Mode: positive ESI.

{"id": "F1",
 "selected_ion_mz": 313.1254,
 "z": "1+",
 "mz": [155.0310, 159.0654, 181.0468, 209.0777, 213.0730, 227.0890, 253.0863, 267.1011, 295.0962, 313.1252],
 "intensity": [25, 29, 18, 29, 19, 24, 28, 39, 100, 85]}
Ion formula probably C13H22NaO7+. This spectrum alone may not be enough to confirm it. Elutes at 3.5 min.

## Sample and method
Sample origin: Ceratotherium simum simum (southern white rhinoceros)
MS platform: Q Exactive
This injection: extract: methanol-water (1:1); method: C18 reverse phase, positive ESI, Q Exactive; sex: male; health: healthy; material: feces
Study: SD Zoo - Rhino fecal samples 2019
Accession: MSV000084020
